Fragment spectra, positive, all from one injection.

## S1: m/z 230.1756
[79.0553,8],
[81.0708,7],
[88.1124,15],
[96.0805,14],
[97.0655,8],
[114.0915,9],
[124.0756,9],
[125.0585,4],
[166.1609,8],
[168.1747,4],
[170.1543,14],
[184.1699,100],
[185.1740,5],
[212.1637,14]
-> C12H24NO3+; most likely C12H23NO3 as [M+H]+. No structure assigned. Likely class: Fatty Acyls. (p = 0.81). RT 4.6 min.
Possible structures for C12H23NO3 [M+H]+ (probability): CCCCCNC(=O)CCCCCC(=O)O (in silico), p=0.08; CC(C)CCNC(=O)CCCCCC(=O)O (in silico), p=0.05; 6-[formyl(pentyl)amino]hexanoic acid, CCCCCN(C=O)CCCCCC(=O)O, p=0.03; something else, p=0.84
Assigned peaks: 79.0553 = C6H7+; 81.0708 = C6H9+; 88.1124 = C5H14N+; 96.0805 = C6H10N+; 97.0655 = C6H9O+; 114.0915 = C6H12NO+; 124.0756 = C7H10NO+; 170.1543 = C10H20NO+; 184.1699 = C11H22NO+

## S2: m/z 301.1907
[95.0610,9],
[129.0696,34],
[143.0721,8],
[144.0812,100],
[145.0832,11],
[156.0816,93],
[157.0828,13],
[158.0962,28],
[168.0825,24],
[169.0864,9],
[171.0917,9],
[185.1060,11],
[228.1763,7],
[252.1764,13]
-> Best ion formula, uncertain: C18H25N2O2+. (p = 0.52). RT 5.3 min.
Possible structures for C18H24N2O2 [M+H]+ (probability): CCCCCCC1NC(C(=O)O)Cc2c1[nH]c1ccccc21, p=0.10; something else, p=0.90
Assigned peaks: 95.0610 = C5H7N2+; 129.0696 = C10H9+; 144.0812 = C10H10N+; 156.0816 = C11H10N+; 158.0962 = C11H12N+; 171.0917 = C11H11N2+; 228.1763 = C16H22N+

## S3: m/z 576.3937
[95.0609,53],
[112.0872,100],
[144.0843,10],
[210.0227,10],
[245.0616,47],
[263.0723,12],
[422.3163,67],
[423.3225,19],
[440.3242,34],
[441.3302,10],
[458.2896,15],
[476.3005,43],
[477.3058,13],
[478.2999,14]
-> Low-mass fragments fit 112.0872 C5H10N3+, 95.0609 C5H7N2+. RT 7.5 min.

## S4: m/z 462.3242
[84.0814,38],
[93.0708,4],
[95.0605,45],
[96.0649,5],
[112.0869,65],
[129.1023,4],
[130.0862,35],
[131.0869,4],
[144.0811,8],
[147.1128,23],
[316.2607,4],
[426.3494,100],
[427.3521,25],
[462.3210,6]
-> Low-mass fragments fit 147.1128 C6H15N2O2+, 144.0811 C10H10N+, 112.0869 C5H10N3+, 95.0605 C5H7N2+, 84.0814 C5H10N+. Possible markers: 84.0814 (lysine or pipecolate immonium). RT 7.0 min.

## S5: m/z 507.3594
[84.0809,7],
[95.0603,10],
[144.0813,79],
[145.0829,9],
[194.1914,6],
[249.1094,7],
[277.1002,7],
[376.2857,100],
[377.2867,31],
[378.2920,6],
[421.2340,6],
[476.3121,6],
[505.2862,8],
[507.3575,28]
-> Low-mass fragments fit 144.0813 C10H10N+, 95.0603 C5H7N2+, 84.0809 C5H10N+. RT 6.2 min.

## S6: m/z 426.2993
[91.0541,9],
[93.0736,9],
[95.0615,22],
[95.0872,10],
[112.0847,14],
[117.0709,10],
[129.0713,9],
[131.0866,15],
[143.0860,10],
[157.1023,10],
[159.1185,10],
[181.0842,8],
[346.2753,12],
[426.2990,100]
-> C25H41NNaO3+; most likely C25H41NO3 as [M+Na]+. No structure assigned. Another ion of the same compound would help confirm this. (p = 0.85). RT 8.4 min.
Assigned peaks: 91.0541 = C7H7+; 117.0709 = C9H9+; 131.0866 = C10H11+; 143.0860 = C11H11+; 157.1023 = C12H13+; 181.0842 = C8H14NaO3+; 346.2753 = C22H36NO2+; 426.2990 = C25H41NNaO3+ precursor

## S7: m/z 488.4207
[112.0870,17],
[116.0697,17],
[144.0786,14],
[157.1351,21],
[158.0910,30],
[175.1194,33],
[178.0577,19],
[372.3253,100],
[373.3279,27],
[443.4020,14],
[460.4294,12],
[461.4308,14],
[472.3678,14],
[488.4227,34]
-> Low-mass fragments fit 112.0870 C5H10N3+. RT 6.7 min.

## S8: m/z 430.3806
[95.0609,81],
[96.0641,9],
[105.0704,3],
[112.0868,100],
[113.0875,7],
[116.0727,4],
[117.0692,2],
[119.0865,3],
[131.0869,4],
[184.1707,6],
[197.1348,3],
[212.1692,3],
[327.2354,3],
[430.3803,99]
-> C27H48N3O+; most likely C27H47N3O as [M+H]+. No structure assigned. A better scan would help confirm this. (p = 0.78). RT 7.4 min.
Assigned peaks: 95.0609 = C5H7N2+; 112.0868 = C5H10N3+; 184.1707 = C11H22NO+; 430.3803 = C27H48N3O+ precursor

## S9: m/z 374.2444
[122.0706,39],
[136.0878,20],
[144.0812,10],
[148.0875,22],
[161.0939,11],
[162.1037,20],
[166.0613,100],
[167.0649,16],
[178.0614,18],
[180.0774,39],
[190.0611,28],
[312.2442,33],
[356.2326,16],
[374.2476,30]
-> Low-mass fragments fit 144.0812 C10H10N+. RT 5.6 min.

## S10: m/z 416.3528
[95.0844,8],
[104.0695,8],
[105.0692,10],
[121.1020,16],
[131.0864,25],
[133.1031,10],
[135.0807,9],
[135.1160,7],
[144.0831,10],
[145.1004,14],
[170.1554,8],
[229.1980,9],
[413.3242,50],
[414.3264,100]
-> Best ion formula, uncertain: C27H46NO2+. Some main peaks are unassigned, so the spectrum may be mixed. RT 8.5 min.

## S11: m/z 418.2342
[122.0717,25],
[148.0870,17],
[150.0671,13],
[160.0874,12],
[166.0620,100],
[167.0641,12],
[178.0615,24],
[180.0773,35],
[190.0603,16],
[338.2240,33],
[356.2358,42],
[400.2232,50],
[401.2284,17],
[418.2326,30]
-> C22H32N3O5+; most likely C22H31N3O5 as [M+H]+. No structure assigned. (p = 0.77). RT 4.7 min.
Assigned peaks: 122.0717 = C6H8N3+; 148.0870 = C8H10N3+; 150.0671 = C7H8N3O+; 160.0874 = C9H10N3+; 166.0620 = C7H8N3O2+; 178.0615 = C8H8N3O2+; 180.0773 = C8H10N3O2+; 338.2240 = C21H28N3O+; 400.2232 = C22H30N3O4+; 418.2326 = C22H32N3O5+ precursor

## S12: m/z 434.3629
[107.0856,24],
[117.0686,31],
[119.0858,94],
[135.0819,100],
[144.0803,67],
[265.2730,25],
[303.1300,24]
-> Best ion formula, uncertain: C27H48NO3+. (p = 0.66). RT 6.4 min.
Assigned peaks: 107.0856 = C8H11+; 119.0858 = C9H11+; 144.0803 = C10H10N+

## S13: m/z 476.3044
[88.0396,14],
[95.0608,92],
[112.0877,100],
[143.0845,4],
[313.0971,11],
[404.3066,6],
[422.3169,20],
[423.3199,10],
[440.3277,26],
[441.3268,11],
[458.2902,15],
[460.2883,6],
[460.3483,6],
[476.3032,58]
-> Mass differences fit HCl to 440.3277. Low-mass fragments fit 95.0608 C5H7N2+, 88.0396 C3H6NO2+. Ranked ion formulas (unconfirmed): C27H43ClN3O2+ (score 0.19, explains 54%). RT 6.0 min.

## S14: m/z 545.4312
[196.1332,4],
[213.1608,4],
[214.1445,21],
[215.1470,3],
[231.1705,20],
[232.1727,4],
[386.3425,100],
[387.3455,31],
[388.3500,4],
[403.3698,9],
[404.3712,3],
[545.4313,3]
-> Best ion formula, uncertain: C33H57N2O4+. (p = 0.80). RT 8.2 min.
Assigned peaks: 196.1332 = C11H18NO2+; 213.1608 = C11H21N2O2+; 214.1445 = C11H20NO3+; 231.1705 = C11H23N2O3+; 386.3425 = C26H44NO+; 403.3698 = C26H47N2O+; 545.4313 = C33H57N2O4+ precursor

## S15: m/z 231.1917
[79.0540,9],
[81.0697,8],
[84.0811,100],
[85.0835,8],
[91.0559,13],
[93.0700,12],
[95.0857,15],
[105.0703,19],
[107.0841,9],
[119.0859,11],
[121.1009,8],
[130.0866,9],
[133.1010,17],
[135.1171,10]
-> Unknown. RT 7.0 min.

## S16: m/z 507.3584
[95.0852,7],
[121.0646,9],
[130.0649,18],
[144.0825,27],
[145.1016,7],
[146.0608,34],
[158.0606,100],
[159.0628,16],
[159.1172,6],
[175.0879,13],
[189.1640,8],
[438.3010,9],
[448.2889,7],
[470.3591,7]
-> Low-mass fragments fit 159.1172 C12H15+, 145.1016 C11H13+, 130.0649 C9H8N+, 95.0852 C7H11+. Possible markers: 130.0649 (indole methylene). RT 8.4 min.

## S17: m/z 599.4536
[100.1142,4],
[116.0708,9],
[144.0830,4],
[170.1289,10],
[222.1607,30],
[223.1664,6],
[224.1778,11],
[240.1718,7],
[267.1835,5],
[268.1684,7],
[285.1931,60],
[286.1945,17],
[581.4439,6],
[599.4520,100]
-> Low-mass fragments fit 170.1289 C8H16N3O+, 116.0708 C5H10NO2+. RT 7.4 min.

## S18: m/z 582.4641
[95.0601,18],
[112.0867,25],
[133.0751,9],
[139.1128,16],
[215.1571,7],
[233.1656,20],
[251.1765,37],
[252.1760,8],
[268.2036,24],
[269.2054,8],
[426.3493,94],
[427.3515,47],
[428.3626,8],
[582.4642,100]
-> Low-mass fragments fit 139.1128 C9H15O+, 112.0867 C5H10N3+, 95.0601 C5H7N2+. RT 7.5 min.

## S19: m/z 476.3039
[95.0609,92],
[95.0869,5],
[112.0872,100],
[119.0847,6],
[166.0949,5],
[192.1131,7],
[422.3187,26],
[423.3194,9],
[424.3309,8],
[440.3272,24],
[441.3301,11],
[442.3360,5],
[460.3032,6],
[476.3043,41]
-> Mass differences fit HCl to 440.3272. Low-mass fragments fit 112.0872 C5H10N3+, 95.0609 C5H7N2+. Ranked ion formulas (unconfirmed): C27H43ClN3O2+ (score 0.25, explains 57%). RT 6.3 min.

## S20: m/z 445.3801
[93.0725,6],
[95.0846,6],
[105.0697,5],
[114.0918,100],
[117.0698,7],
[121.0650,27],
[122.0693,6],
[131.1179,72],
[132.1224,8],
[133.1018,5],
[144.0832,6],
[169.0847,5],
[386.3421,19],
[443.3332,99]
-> Best ion formula, uncertain: C28H49N2O2+. (p = 0.56). RT 8.3 min.
Assigned peaks: 105.0697 = C8H9+; 114.0918 = C6H12NO+; 117.0698 = C9H9+; 121.0650 = C8H9O+; 131.1179 = C6H15N2O+; 133.1018 = C10H13+; 386.3421 = C26H44NO+

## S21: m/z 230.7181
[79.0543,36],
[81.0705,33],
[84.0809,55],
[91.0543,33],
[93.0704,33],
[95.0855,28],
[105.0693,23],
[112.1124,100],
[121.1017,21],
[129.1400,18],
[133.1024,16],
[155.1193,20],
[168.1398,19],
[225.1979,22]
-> No annotation. RT 6.0 min.

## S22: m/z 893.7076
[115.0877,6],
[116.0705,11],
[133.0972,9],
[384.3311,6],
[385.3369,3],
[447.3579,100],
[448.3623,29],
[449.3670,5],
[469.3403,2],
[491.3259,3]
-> The ion at 447.3579 would be the monomer if this is a proton-bound dimer. Low-mass fragments fit 133.0972 C5H13N2O2+, 116.0705 C5H10NO2+. RT 6.9 min.

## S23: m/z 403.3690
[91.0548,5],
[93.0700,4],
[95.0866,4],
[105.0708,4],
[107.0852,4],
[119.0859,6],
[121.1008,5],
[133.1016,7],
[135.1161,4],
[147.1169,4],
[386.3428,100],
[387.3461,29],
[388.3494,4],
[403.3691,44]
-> Tentatively the lipid FA 22:4 amide of putrescine (C26H46N2O, [M+H]+). (p = 0.77). RT 6.8 min.
Assigned peaks: 91.0548 = C7H7+; 93.0700 = C7H9+; 95.0866 = C7H11+; 105.0708 = C8H9+; 119.0859 = C9H11+; 121.1008 = C9H13+; 133.1016 = C10H13+; 147.1169 = C11H15+; 386.3428 = C26H44NO+; 403.3691 = C26H47N2O+ precursor

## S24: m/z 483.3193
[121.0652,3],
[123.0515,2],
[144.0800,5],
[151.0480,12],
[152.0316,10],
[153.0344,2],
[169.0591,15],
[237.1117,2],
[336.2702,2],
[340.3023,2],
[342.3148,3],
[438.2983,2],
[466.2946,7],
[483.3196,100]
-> Tentatively the lipid FA 22:4 amide of glutamine (C27H44N2O4, [M+Na]+). (p = 0.56). RT 7.7 min.
Assigned peaks: 121.0652 = C8H9O+; 151.0480 = C5H8N2NaO2+; 152.0316 = C5H7NNaO3+; 169.0591 = C5H10N2NaO3+; 237.1117 = C13H17O4+; 336.2702 = C24H34N+; 438.2983 = C26H41NNaO3+; 466.2946 = C27H41NNaO4+; 483.3196 = C27H44N2NaO4+ precursor

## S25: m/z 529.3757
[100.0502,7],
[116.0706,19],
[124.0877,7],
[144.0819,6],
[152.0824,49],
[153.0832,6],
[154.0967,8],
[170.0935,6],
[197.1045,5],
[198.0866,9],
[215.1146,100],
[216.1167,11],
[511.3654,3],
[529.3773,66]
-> Best ion formula, uncertain: C30H49N4O4+. (p = 0.78). RT 6.8 min.
Assigned peaks: 100.0502 = C3H6N3O+; 116.0706 = C5H10NO2+; 124.0877 = C6H10N3+; 144.0819 = C10H10N+; 152.0824 = C7H10N3O+; 170.0935 = C7H12N3O2+; 197.1045 = C8H13N4O2+; 215.1146 = C8H15N4O3+; 529.3773 = C30H49N4O4+ precursor

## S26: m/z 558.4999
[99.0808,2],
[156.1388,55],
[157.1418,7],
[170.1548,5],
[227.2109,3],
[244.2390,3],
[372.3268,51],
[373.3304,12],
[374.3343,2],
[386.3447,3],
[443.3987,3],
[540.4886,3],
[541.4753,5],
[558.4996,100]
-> Ranked ion formulas (unconfirmed): C35H64N3O2+ (score 0.88, explains 60%). The first would be C35H63N3O2 as [M+H]+. Assuming C35H64N3O2+: fragments: 541.4753 C35H61N2O2+, 540.4886 C35H62N3O+, 443.3987 C29H51N2O+, 372.3268 C25H42NO+, 244.2390 C13H30N3O+, 170.1548 C10H20NO+, 156.1388 C9H18NO+. RT 7.4 min.

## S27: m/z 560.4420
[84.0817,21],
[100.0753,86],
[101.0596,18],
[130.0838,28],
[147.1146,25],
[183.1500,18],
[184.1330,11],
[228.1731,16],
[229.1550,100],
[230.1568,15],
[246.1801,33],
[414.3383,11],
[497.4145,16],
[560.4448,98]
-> Best ion formula, uncertain: C33H58N3O4+. (p = 0.63). RT 7.0 min.
Assigned peaks: 84.0817 = C5H10N+; 100.0753 = C5H10NO+; 101.0596 = C5H9O2+; 183.1500 = C10H19N2O+; 184.1330 = C10H18NO2+; 229.1550 = C11H21N2O3+; 414.3383 = C27H44NO2+; 560.4448 = C33H58N3O4+ precursor

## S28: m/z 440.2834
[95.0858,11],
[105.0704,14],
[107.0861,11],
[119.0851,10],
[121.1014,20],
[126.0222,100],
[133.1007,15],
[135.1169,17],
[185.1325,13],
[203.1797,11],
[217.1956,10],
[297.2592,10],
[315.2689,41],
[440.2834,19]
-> Tentatively the lipid FA 22:4 amide of taurine (C24H41NO4S, [M+H]+). (p = 0.57). RT 8.1 min.
Assigned peaks: 95.0858 = C7H11+; 105.0704 = C8H9+; 107.0861 = C8H11+; 119.0851 = C9H11+; 121.1014 = C9H13+; 126.0222 = C2H8NO3S+; 133.1007 = C10H13+; 135.1169 = C10H15+; 185.1325 = C14H17+; 203.1797 = C15H23+; 217.1956 = C16H25+; 297.2592 = C22H33+; 315.2689 = C22H35O+; 440.2834 = C24H42NO4S+ precursor

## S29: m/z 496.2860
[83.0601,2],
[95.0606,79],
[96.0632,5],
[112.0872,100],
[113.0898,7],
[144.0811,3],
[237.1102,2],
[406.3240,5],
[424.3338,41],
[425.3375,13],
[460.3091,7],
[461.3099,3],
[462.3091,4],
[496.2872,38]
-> Low-mass fragments fit 112.0872 C5H10N3+, 95.0606 C5H7N2+. RT 7.0 min.

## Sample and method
MS platform: maXis
Material: synthetic N-acyl amide mixture from C22:4 fatty acid
Run type: standard
Method: LC-MS/MS positive mode, maXis Q-ToF
Dataset: Synthetic mixtures of acyl amides
